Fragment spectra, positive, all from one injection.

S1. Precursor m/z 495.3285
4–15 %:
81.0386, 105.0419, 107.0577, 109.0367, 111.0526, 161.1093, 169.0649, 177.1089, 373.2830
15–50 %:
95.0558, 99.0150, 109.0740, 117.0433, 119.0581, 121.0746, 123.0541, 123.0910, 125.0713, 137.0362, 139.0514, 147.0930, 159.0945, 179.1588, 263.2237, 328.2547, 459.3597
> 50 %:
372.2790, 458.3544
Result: Low-mass fragments fit 125.0713 C6H9N2O+. It comes off at 4.7 min.

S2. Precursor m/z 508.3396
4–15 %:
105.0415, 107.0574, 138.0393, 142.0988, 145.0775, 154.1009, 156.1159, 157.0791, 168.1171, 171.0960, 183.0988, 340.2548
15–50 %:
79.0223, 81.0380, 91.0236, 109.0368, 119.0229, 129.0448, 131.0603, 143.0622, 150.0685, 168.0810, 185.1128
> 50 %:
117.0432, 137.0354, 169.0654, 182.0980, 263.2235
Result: Low-mass fragments fit 131.0603 C8H7N2+, 129.0448 C8H5N2+. It comes off at 4.6 min.

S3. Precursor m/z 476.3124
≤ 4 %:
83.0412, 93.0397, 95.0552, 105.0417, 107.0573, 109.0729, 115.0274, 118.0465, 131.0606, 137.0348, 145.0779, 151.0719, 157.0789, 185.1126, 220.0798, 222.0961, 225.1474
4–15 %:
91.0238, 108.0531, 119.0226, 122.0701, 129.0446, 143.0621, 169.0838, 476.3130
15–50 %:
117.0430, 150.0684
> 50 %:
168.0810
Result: Tentative composition C26H42N3O5+. (p = 0.76). It comes off at 4.6 min.
Candidates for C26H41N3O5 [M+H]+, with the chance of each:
CC(C)CC(C=O)NC(=O)C(CC(C)C)NC(=O)C(CC(C)C)NC(=O)OCc1ccccc1: 0.11
CNC(=N)NC1CCCC2CCC(C(O)CC(CCc3ccc(O)c(OC)c3)OC(C)=O)CC21: 0.03
other: 0.86
Annotated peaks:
129.0446: C8H5N2+
150.0684: C9H10O2+•
168.0810: C12H10N+
476.3130: C26H42N3O5+ precursor

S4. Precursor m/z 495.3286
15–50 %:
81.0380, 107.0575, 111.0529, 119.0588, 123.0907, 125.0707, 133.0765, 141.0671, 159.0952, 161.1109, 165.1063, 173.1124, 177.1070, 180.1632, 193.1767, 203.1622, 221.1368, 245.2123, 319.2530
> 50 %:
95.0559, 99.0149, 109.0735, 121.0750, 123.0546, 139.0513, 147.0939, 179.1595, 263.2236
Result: Low-mass fragments fit 133.0765 C8H9N2+, 125.0707 C6H9N2O+. It comes off at 4.9 min.

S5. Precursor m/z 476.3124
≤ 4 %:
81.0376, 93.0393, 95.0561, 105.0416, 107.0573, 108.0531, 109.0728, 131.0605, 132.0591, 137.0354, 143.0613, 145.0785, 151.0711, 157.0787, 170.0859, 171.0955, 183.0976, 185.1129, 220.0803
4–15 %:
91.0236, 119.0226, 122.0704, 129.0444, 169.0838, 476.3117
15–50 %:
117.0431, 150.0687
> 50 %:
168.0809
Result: Tentative composition C26H42N3O5+. (p = 0.76). It comes off at 4.5 min.
Candidates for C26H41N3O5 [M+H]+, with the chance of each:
CC(C)CC(C=O)NC(=O)C(CC(C)C)NC(=O)C(CC(C)C)NC(=O)OCc1ccccc1: 0.11
CNC(=N)NC1CCCC2CCC(C(O)CC(CCc3ccc(O)c(OC)c3)OC(C)=O)CC21: 0.03
other: 0.86
Annotated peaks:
122.0704: C6H8N3+
129.0444: C8H5N2+
168.0809: C12H10N+
476.3117: C26H42N3O5+ precursor

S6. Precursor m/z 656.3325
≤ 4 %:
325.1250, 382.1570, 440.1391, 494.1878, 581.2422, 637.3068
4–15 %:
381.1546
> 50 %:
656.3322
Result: Candidate ion formulas, none certain: C39H50N3O2S2+, score 0.11. It comes off at 4.9 min.

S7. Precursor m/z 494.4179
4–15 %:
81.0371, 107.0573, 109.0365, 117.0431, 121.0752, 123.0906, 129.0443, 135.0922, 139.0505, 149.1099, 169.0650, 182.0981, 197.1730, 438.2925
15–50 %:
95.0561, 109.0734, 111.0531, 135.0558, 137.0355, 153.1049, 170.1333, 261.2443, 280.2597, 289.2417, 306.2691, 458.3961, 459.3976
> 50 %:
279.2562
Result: Precursor loses 2 H2O to 458.3961. Low-mass fragments fit 139.0505 C6H7N2O2+, 135.0922 C8H11N2+, 129.0443 C8H5N2+. It comes off at 4.4 min.

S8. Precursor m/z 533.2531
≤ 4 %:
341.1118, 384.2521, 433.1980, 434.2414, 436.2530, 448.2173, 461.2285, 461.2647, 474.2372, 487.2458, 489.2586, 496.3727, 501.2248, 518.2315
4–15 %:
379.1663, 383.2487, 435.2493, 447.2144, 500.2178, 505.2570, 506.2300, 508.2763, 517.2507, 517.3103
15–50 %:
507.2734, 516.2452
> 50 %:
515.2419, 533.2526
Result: Precursor loses H2O to 515.2419, CO to 505.2570. It comes off at 4.9 min.

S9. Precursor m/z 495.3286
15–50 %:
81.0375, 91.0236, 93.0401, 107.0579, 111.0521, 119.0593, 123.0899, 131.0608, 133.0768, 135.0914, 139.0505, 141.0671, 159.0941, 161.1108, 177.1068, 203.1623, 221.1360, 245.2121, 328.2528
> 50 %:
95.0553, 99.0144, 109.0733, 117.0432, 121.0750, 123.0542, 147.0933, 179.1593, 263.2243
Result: Low-mass fragments fit 139.0505 C6H7N2O2+, 135.0914 C8H11N2+, 131.0608 C8H7N2+. It comes off at 4.8 min.

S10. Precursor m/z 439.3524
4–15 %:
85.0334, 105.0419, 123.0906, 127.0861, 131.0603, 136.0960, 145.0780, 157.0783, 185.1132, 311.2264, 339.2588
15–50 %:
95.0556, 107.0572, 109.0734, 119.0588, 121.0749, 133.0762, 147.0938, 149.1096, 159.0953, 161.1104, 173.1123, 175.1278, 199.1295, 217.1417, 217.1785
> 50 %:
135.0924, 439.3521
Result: Low-mass fragments fit 133.0762 C8H9N2+, 131.0603 C8H7N2+. It comes off at 4.9 min.

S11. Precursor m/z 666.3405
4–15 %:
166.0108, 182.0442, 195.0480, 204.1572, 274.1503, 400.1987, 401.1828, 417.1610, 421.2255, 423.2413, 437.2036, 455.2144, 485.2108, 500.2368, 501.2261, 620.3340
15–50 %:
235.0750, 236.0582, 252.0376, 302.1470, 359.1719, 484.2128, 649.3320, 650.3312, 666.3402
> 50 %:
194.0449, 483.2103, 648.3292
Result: Precursor loses H2O to 648.3292, CH2O2 to 620.3340. It comes off at 4.3 min.

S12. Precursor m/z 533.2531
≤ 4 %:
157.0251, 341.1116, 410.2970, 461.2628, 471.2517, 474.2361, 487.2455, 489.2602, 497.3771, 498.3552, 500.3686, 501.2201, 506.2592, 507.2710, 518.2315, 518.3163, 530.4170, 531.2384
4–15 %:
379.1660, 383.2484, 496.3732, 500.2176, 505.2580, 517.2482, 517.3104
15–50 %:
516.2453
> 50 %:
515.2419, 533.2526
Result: Precursor loses H2O to 515.2419, CO to 505.2580. It comes off at 4.9 min.

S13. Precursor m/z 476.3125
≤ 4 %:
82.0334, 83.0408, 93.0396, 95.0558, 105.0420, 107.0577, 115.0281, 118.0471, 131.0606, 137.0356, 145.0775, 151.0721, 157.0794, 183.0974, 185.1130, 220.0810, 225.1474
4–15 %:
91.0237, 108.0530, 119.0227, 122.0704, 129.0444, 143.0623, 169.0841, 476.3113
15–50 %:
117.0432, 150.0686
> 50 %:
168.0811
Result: Tentative composition C26H42N3O5+. (p = 0.76). It comes off at 4.6 min.
Candidates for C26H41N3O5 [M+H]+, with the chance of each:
CC(C)CC(C=O)NC(=O)C(CC(C)C)NC(=O)C(CC(C)C)NC(=O)OCc1ccccc1: 0.11
CNC(=N)NC1CCCC2CCC(C(O)CC(CCc3ccc(O)c(OC)c3)OC(C)=O)CC21: 0.03
other: 0.86
Annotated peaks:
122.0704: C6H8N3+
129.0444: C8H5N2+
168.0811: C12H10N+
476.3113: C26H42N3O5+ precursor

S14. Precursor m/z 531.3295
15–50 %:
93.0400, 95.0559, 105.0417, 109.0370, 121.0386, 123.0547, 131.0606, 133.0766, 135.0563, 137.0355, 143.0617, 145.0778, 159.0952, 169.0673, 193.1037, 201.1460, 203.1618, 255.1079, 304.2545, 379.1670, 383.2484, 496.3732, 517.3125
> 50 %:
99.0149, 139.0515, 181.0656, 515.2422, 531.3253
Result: Low-mass fragments fit 133.0766 C8H9N2+, 131.0606 C8H7N2+. It comes off at 4.7 min.

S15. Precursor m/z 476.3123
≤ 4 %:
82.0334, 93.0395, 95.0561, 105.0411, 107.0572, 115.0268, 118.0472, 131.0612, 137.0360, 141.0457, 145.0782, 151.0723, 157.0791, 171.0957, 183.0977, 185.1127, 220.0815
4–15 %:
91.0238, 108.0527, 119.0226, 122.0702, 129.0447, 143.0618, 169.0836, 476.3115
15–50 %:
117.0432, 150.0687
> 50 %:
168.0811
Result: Tentative composition C26H42N3O5+. (p = 0.76). It comes off at 4.6 min.
Candidates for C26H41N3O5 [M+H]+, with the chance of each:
CC(C)CC(C=O)NC(=O)C(CC(C)C)NC(=O)C(CC(C)C)NC(=O)OCc1ccccc1: 0.11
CNC(=N)NC1CCCC2CCC(C(O)CC(CCc3ccc(O)c(OC)c3)OC(C)=O)CC21: 0.03
other: 0.86
Annotated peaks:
129.0447: C8H5N2+
168.0811: C12H10N+
476.3115: C26H42N3O5+ precursor

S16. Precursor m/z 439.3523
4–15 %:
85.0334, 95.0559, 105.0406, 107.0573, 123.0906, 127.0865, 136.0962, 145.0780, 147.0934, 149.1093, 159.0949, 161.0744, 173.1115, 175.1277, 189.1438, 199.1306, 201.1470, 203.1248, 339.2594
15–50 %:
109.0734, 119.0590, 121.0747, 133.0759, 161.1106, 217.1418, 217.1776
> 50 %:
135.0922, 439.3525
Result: Low-mass fragments fit 135.0922 C8H11N2+, 133.0759 C8H9N2+, 127.0865 C6H11N2O+. It comes off at 4.9 min.

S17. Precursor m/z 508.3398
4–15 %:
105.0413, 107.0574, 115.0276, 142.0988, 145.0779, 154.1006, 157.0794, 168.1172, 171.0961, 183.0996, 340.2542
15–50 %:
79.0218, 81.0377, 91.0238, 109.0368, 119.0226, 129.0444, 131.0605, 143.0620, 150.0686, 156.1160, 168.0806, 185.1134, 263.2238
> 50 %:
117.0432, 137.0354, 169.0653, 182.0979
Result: Low-mass fragments fit 131.0605 C8H7N2+, 129.0444 C8H5N2+. It comes off at 4.6 min.

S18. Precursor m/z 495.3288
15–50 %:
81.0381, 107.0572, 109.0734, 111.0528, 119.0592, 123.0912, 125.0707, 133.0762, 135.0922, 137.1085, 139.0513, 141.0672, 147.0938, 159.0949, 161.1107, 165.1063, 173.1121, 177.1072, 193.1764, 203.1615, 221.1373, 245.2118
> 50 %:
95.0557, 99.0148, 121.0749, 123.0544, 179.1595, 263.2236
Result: Low-mass fragments fit 135.0922 C8H11N2+, 133.0762 C8H9N2+, 125.0707 C6H9N2O+, 123.0912 C7H11N2+. It comes off at 5.0 min.

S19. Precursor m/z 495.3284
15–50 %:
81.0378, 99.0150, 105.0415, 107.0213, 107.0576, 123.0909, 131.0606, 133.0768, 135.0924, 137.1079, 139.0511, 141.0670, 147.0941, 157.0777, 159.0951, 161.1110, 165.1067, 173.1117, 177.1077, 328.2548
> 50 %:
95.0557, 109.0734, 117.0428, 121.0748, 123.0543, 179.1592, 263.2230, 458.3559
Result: Low-mass fragments fit 137.1079 C8H13N2+, 131.0606 C8H7N2+. It comes off at 4.8 min.

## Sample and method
Sample origin: Moorena bouillonii
Acquired on: impact HD
Run details: shrimp association: nonshrimp; material: cyanobacterial biomass; latitude and longitude as deposited: 13.44 N, 144.64 E; setting: Guam; extract: dichloromethane-methanol (2:1)
Data set: Moorena bouillonii extracts
